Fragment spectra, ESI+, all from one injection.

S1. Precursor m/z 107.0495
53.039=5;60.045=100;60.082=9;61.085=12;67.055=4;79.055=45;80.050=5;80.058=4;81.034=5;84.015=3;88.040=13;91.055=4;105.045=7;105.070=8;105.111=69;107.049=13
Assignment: Ion formula C7H7O+; adduct and structure open. Possibly formed in the source. Much of the strong signal is not assigned to this ion. It comes off at 0.6 min.

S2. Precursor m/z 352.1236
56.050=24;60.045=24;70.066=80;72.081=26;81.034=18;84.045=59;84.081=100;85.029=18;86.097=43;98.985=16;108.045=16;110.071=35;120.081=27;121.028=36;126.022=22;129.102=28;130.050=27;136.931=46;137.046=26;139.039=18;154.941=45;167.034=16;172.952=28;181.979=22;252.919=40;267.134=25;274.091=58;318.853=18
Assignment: Likely N-Acetyl-9-O-acetylneuraminic acid, CC(=O)NC1C(O)CC(O)(C(=O)O)OC1C(O)C(O)COC(C)=O (C13H21NO10, [M+H]+). Confidence 0.70. It comes off at 0.6 min.
Possible structures for C13H21NO10 [M+H]+ (probability): 70% N-Acetyl-9-O-acetylneuraminic acid, CC(=O)NC1C(O)CC(O)(C(=O)O)OC1C(O)C(O)COC(C)=O; 30% other
Peak assignments: m/z 167.034 C8H7O4+; m/z 139.039 C7H7O3+; m/z 137.046 C4H9O5+; m/z 130.050 C5H8NO3+; m/z 121.028 C7H5O2+; m/z 120.081 C8H10N+; m/z 108.045 C6H6NO+; m/z 86.097 C5H12N+; m/z 85.029 C4H5O2+; m/z 84.081 C5H10N+; m/z 84.045 C4H6NO+; m/z 81.034 C5H5O+; m/z 72.081 C4H10N+; m/z 70.066 C4H8N+; m/z 60.045 C2H6NO+; m/z 56.050 C3H6N+

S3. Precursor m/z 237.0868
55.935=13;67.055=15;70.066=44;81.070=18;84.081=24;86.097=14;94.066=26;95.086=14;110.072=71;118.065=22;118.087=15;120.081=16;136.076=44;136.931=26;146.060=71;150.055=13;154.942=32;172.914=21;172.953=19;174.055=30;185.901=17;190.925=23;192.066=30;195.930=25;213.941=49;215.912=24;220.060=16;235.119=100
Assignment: Ion formula C11H13N2O4+; adduct and structure open. It comes off at 0.6 min.

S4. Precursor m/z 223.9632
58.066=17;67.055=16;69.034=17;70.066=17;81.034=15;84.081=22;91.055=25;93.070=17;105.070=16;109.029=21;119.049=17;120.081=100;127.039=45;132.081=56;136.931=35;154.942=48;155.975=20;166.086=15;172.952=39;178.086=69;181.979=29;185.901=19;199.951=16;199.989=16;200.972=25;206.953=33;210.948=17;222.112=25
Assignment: No formula scored well. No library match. It comes off at 0.6 min.

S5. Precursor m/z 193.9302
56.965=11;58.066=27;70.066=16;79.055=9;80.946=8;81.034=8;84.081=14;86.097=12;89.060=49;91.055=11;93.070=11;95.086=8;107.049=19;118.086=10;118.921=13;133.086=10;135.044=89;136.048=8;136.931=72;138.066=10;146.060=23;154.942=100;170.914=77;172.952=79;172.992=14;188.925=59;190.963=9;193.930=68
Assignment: No formula scored well. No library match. It comes off at 0.6 min.

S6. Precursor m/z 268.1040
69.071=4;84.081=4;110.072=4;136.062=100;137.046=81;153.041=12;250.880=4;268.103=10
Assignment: Likely Adenosine, Nc1ncnc2c1ncn2C1OC(CO)C(O)C1O (C10H13N5O4, [M+H]+). This scan alone may not settle the call. Confidence 0.76. It comes off at 0.6 min.
Possible structures for C10H13N5O4 [M+H]+ (probability): 76% Adenosine, Nc1ncnc2c1ncn2C1OC(CO)C(O)C1O; 24% other
Peak assignments: m/z 268.103 C10H14N5O4+ precursor; m/z 153.041 C5H5N4O2+; m/z 137.046 C5H5N4O+; m/z 136.062 C5H6N5+ protonated adenine; m/z 84.081 C5H10N+

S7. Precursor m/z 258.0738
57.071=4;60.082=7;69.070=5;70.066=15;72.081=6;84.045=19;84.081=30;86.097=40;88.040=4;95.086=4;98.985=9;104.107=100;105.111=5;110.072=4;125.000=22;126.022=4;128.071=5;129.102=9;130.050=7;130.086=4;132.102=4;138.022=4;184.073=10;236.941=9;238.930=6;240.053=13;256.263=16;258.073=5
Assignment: Precursor loses C2H2O3 to 184.073. Fragments with one fitting formula: 130.050 C5H8NO3+, 104.107 C5H14NO+, 86.097 C5H12N+, 84.081 C5H10N+, 84.045 C4H6NO+, 72.081 C4H10N+, 70.066 C4H8N+, 60.082 C3H10N+. Ranked ion formulas (unconfirmed): C7H17NO7P+ (75% of fragment height). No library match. It comes off at 0.6 min.

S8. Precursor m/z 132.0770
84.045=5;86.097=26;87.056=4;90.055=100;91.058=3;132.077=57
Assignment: Likely Creatine, CN(CC(=O)O)C(=N)N (C4H9N3O2, [M+H]+). Likely class: Carboxylic acids and derivatives. Confidence 0.89. It comes off at 0.6 min.
Possible structures for C4H9N3O2 [M+H]+ (probability): 89% Creatine, CN(CC(=O)O)C(=N)N; 11% other
Peak assignments: m/z 132.077 C4H10N3O2+ precursor; m/z 90.055 C3H8NO2+; m/z 87.056 C3H7N2O+

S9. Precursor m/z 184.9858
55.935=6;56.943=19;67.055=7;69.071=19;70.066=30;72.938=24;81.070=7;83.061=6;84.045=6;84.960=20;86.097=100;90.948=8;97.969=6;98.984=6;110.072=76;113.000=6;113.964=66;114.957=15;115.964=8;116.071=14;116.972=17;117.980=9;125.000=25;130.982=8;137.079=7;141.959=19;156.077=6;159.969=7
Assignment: Reads as inorganic or metal-containing ion. This scan alone may not settle the call. Confidence 0.78. It comes off at 0.6 min.

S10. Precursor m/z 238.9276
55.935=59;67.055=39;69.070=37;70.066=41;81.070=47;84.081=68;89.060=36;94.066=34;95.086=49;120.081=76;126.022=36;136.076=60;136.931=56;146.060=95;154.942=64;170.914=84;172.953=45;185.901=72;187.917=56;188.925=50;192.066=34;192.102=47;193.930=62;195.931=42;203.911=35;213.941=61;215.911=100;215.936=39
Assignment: Reads as inorganic or metal-containing ion. Confidence 0.80. It comes off at 0.6 min.

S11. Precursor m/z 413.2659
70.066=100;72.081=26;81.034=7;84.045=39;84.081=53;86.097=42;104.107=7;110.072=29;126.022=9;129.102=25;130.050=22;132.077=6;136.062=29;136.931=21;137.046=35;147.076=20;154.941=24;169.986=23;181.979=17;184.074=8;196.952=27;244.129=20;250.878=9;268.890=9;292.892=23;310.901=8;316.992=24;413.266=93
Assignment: Fragments with one fitting formula: 137.046 C5H5N4O+, 130.050 C5H8NO3+, 110.072 C5H8N3+, 104.107 C5H14NO+, 86.097 C5H12N+, 84.081 C5H10N+, 84.045 C4H6NO+, 81.034 C5H5O+, 72.081 C4H10N+, 70.066 C4H8N+. No formula scored well. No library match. It comes off at 0.6 min.

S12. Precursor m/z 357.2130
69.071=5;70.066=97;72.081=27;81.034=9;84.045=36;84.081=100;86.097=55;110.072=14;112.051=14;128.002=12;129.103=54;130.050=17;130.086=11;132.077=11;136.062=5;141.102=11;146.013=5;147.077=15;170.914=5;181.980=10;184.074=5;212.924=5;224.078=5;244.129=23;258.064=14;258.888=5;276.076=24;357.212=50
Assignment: Fragments with one fitting formula: 147.077 C5H11N2O3+, 130.050 C5H8NO3+, 129.103 C6H13N2O+, 112.051 C4H6N3O+, 86.097 C5H12N+, 84.081 C5H10N+, 84.045 C4H6NO+, 81.034 C5H5O+, 72.081 C4H10N+, 70.066 C4H8N+. Ranked ion formulas (unconfirmed): C16H29N4O5+ (82% of fragment height). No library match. It comes off at 0.7 min.

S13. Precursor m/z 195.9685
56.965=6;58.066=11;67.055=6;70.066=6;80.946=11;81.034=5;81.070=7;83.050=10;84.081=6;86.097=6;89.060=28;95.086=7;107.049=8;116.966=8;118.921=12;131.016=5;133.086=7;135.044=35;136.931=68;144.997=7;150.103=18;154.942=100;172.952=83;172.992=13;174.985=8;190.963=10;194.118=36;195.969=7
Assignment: Reads as metal adduct ion. Confidence 0.55. It comes off at 0.7 min.

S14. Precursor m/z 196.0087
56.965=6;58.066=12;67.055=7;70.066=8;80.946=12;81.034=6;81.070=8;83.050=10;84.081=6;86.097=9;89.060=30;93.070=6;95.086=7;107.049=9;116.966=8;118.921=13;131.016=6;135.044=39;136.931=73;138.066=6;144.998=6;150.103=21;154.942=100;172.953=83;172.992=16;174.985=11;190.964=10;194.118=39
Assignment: Fragments with one fitting formula: 81.034 C5H5O+. No formula scored well. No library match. It comes off at 0.7 min.

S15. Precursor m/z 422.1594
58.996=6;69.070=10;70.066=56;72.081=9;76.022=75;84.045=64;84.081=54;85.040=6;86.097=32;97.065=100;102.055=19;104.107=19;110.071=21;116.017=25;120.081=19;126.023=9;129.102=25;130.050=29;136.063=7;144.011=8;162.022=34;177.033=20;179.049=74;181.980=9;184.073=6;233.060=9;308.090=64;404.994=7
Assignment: C16H28N3O8S+; most likely C16H27N3O8S as [M+H]+. No structure assigned. Likely class: Carboxylic acids and derivatives. Confidence 0.82. It comes off at 0.7 min.
Possible structures for C16H27N3O8S [M+H]+ (probability): 13% CCC(O)C(CC=O)SCC(NC(=O)CCC(N)C(=O)O)C(=O)NCC(=O)O (in silico); 87% other
Peak assignments: m/z 308.090 C13H14N3O6+; m/z 233.060 C8H13N2O4S+; m/z 184.073 C7H10N3O3+; m/z 144.011 C5H6NO2S+; m/z 130.050 C5H8NO3+; m/z 129.102 C6H13N2O+; m/z 126.023 C2H8NO3S+; m/z 120.081 C8H10N+; m/z 116.017 C4H6NOS+; m/z 110.071 C5H8N3+; m/z 104.107 C5H14NO+; m/z 102.055 C4H8NO2+; m/z 97.065 C6H9O+; m/z 86.097 C5H12N+; m/z 85.040 C3H5N2O+; m/z 84.081 C5H10N+; m/z 84.045 C4H6NO+; m/z 76.022 C2H6NS+; m/z 72.081 C4H10N+; m/z 70.066 C4H8N+; m/z 69.070 C5H9+; m/z 58.996 C2H3S+

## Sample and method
Species: Mus musculus
Mass spectrometer: Q Exactive
Preparation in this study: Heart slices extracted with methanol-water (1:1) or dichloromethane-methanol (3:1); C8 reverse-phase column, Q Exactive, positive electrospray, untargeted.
Run details: material: heart slices; method: C8 column, positive mode, Q Exactive; extract: methanol-water (1:1); latitude and longitude as deposited: 35.19 N, 97.44 W
Title: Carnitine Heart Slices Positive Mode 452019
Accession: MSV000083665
